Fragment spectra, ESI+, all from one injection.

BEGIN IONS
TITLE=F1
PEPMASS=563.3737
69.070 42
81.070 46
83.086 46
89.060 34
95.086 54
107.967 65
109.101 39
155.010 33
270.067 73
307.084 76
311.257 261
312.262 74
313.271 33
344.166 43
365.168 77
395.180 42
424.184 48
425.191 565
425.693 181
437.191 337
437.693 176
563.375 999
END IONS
Fragments with one fitting formula: 109.101 C8H13+, 95.086 C7H11+, 89.060 C4H9O2+, 83.086 C6H11+, 81.070 C6H9+, 69.070 C5H9+. Observed at 853 s.

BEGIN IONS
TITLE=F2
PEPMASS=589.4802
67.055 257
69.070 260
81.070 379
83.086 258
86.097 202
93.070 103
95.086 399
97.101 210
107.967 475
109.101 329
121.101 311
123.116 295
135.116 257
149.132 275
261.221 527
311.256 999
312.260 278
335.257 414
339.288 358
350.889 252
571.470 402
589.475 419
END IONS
Fragments with one fitting formula: 149.132 C11H17+, 135.116 C10H15+, 123.116 C9H15+, 121.101 C9H13+, 109.101 C8H13+, 97.101 C7H13+, 95.086 C7H11+, 93.070 C7H9+, 86.097 C5H12N+, 83.086 C6H11+, 81.070 C6H9+, 69.070 C5H9+, 67.055 C5H7+. Commonly read as 86.097 (leucine or isoleucine immonium), though other structures fit. Observed at 856 s.

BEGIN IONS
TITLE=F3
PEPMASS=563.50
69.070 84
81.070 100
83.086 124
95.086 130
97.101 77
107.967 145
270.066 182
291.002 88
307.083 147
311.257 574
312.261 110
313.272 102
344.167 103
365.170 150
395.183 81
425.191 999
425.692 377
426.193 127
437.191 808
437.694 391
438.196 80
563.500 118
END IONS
Fragments with one fitting formula: 97.101 C7H13+, 95.086 C7H11+, 83.086 C6H11+, 81.070 C6H9+, 69.070 C5H9+. Observed at 857 s.

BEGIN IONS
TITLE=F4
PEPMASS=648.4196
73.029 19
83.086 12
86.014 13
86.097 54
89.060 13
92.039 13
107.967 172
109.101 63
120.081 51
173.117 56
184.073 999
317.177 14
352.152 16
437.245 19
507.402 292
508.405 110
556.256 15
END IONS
Fragments with one fitting formula: 120.081 C8H10N+, 109.101 C8H13+, 86.097 C5H12N+. Observed at 858 s.

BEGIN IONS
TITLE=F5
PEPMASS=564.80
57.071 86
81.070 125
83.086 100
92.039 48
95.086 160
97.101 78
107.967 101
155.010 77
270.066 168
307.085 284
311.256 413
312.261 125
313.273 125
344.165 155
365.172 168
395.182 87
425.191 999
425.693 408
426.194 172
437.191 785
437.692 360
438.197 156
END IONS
Fragments with one fitting formula: 97.101 C7H13+, 95.086 C7H11+, 83.086 C6H11+, 81.070 C6H9+. Observed at 858 s.

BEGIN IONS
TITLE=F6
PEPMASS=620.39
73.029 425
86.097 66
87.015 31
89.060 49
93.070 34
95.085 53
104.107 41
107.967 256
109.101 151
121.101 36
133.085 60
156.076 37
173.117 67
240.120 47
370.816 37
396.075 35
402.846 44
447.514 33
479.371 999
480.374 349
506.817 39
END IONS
Fragments with one fitting formula: 173.117 C9H17O3+, 109.101 C8H13+, 95.085 C7H11+, 86.097 C5H12N+, 73.029 C3H5O2+. Observed at 858 s.

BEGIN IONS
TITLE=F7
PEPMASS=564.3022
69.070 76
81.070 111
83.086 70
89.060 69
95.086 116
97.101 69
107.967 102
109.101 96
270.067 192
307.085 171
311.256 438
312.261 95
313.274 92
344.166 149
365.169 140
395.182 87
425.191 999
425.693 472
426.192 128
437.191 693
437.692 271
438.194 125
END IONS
Fragments with one fitting formula: 109.101 C8H13+, 97.101 C7H13+, 95.086 C7H11+, 89.060 C4H9O2+, 83.086 C6H11+, 81.070 C6H9+, 69.070 C5H9+. Observed at 859 s.

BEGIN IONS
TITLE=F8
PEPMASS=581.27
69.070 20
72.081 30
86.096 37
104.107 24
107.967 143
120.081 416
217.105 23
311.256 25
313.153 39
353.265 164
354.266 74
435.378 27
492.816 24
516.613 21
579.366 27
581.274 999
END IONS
Fragments with one fitting formula: 120.081 C8H10N+, 104.107 C5H14NO+, 86.096 C5H12N+, 72.081 C4H10N+. Commonly read as 120.081 (phenylalanine immonium), though other structures fit. Observed at 861 s.

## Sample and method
Species: Nostoc punctiforme
MS platform: Q Exactive
Study design: Nostoc punctiforme wild type and a pks2 knockout mutant were grown on nitrogen-replete (BG11) and nitrogen-free (BG110) agar. Colonies and surrounding agar were extracted to compare metabolite profiles between mutant and wild type.
Preparation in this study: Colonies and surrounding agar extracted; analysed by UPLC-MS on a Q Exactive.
Genotype: pks2 knockout
Extract: agar surrounding colonies
Strain: ATCC 29133 (PCC 73102)
Title: Nostoc punctiforme ATCC 29133
Accession: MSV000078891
